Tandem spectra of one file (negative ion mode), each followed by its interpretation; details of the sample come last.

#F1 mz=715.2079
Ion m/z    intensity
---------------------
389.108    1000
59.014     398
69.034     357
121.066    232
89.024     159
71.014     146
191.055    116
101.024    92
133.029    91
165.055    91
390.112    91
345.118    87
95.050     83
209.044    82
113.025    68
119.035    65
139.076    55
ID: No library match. Candidate ion formulas, none certain: C25H40N4O18P- (100% of fragment height). Top candidate: [M-H]- of C25H41N4O18P. Under C25H40N4O18P-: assigned ions: 389.108 C10H22N4O10P-, 209.044 C4H10N4O4P-, 119.035 C4H7O4-, 113.025 C5H5O3-, 101.024 C4H5O3-, 89.024 C3H5O3-, 71.014 C3H3O2-, 69.034 C4H5O-, 59.014 C2H3O2-. Collision energy 27.5.

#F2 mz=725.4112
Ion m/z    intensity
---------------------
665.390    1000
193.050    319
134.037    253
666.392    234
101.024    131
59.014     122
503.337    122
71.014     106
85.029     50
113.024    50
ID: C38H61O13-; most likely C36H58O11 as [M+CH3COO]-. No structure assigned. Collision energy 27.5.

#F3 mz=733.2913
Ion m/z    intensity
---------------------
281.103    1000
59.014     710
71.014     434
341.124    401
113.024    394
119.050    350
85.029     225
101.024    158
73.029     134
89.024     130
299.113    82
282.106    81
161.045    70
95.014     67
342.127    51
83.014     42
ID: Tentative composition C33H49O18-. Collision energy 27.5.
Peaks:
59.014: C2H3O2-
71.014: C3H3O2-
73.029: C3H5O2-
83.014: C4H3O2-
85.029: C4H5O2-
89.024: C3H5O3-
95.014: C5H3O2-
101.024: C4H5O3-
113.024: C5H5O3-
119.050: C8H7O-
161.045: C6H9O5-

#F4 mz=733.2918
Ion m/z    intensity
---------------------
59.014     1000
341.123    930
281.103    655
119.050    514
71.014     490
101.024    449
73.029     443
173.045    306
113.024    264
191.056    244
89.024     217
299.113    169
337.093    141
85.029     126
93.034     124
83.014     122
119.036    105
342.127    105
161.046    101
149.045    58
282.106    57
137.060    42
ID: Tentative composition C33H49O18-. Collision energy 27.5.
Peaks:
59.014: C2H3O2-
71.014: C3H3O2-
73.029: C3H5O2-
83.014: C4H3O2-
85.029: C4H5O2-
89.024: C3H5O3-
93.034: C6H5O-
101.024: C4H5O3-
113.024: C5H5O3-
119.036: C4H7O4-
119.050: C8H7O-
137.060: C8H9O2-
149.045: C5H9O5-
161.046: C6H9O5-
173.045: C7H9O5-
191.056: C7H11O6-
337.093: C16H17O8-

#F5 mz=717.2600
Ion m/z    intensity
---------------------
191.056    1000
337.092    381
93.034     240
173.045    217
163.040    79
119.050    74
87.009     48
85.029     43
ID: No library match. Formula: undetermined. Fragments with one fitting formula: 119.050 C8H7O-, 93.034 C6H5O-. Commonly read as 93.034 (phenolate), though other structures fit. Collision energy 27.5.

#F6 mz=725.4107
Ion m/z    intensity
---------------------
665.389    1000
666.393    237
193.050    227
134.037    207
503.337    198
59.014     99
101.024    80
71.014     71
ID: C38H61O13-; most likely C36H58O11 as [M+CH3COO]-. No structure assigned. Collision energy 27.5.

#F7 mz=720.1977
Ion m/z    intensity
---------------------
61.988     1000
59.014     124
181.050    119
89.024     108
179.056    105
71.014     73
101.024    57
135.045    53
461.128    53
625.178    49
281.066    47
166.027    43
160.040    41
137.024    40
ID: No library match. Formula: undetermined. Fragments with one fitting formula: 101.024 C4H5O3-, 89.024 C3H5O3-, 71.014 C3H3O2-, 59.014 C2H3O2-. Collision energy 27.5.

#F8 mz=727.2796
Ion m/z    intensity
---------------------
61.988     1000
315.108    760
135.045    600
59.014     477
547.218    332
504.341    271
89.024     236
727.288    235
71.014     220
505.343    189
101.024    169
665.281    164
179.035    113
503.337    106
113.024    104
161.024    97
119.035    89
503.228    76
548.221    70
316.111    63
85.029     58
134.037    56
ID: The ion is C34H47O17-. Collision energy 27.5.

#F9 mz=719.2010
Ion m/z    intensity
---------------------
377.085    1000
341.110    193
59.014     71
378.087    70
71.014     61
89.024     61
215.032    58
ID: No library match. Formula: undetermined. Fragments with one fitting formula: 89.024 C3H5O3-, 71.014 C3H3O2-, 59.014 C2H3O2-. Collision energy 27.5.

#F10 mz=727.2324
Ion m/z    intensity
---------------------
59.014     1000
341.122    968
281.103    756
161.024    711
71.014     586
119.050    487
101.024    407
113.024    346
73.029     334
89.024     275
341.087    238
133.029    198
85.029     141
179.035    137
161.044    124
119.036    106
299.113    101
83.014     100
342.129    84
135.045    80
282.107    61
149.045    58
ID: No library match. Formula: undetermined. Fragments with one fitting formula: 119.036 C4H7O4-, 113.024 C5H5O3-, 101.024 C4H5O3-, 89.024 C3H5O3-, 85.029 C4H5O2-, 83.014 C4H3O2-, 73.029 C3H5O2-, 71.014 C3H3O2-, 59.014 C2H3O2-. Commonly read as 113.024 (hexuronic acid or hexose fragment), 89.024 (lactate), though other structures fit. Collision energy 27.5.

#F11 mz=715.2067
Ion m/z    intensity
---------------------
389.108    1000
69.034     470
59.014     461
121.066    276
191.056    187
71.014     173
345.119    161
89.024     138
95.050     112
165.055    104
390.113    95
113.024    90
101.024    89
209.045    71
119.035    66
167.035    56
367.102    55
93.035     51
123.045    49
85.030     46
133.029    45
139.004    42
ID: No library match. Formula: undetermined. Fragments with one fitting formula: 121.066 C8H9O-, 113.024 C5H5O3-, 101.024 C4H5O3-, 95.050 C6H7O-, 93.035 C6H5O-, 89.024 C3H5O3-, 71.014 C3H3O2-, 69.034 C4H5O-, 59.014 C2H3O2-. Collision energy 27.5.

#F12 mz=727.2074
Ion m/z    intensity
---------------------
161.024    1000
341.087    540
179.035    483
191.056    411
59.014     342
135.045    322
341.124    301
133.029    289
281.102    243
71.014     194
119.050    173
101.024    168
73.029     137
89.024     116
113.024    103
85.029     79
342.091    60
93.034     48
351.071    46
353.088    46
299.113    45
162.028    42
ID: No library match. Formula: undetermined. Fragments with one fitting formula: 119.050 C8H7O-, 113.024 C5H5O3-, 101.024 C4H5O3-, 89.024 C3H5O3-, 85.029 C4H5O2-, 73.029 C3H5O2-, 71.014 C3H3O2-, 59.014 C2H3O2-. Collision energy 27.5.

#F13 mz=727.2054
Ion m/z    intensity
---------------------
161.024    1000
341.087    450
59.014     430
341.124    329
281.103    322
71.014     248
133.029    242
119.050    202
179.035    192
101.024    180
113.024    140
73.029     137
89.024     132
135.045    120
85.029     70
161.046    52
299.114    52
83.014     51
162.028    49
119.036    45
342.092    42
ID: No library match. Formula: undetermined. Fragments with one fitting formula: 119.050 C8H7O-, 113.024 C5H5O3-, 101.024 C4H5O3-, 89.024 C3H5O3-, 85.029 C4H5O2-, 83.014 C4H3O2-, 73.029 C3H5O2-, 71.014 C3H3O2-, 59.014 C2H3O2-. Collision energy 27.5.

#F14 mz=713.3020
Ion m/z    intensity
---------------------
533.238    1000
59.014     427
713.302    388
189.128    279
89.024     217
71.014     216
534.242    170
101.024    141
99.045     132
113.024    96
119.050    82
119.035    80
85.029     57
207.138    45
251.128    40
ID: C34H49O16-; most likely C34H50O16 as [M-H]-. No structure assigned. Collision energy 27.5.
Peaks:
59.014: C2H3O2-
71.014: C3H3O2-
85.029: C4H5O2-
89.024: C3H5O3-
99.045: C5H7O2-
101.024: C4H5O3-
113.024: C5H5O3-
119.035: C4H7O4-
119.050: C8H7O-
189.128: C13H17O-
713.302: C34H49O16- (precursor)

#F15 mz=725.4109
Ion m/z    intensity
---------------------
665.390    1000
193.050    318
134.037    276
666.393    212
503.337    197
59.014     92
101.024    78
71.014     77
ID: C38H61O13-; most likely C36H58O11 as [M+CH3COO]-. No structure assigned. Collision energy 27.5.

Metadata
Organism listed for the study: Osmanthus fragrans
MS platform: Q Exactive
Dataset: Reference metabolome of Osmanthus fragrans, several tissues, redundant spectra removed
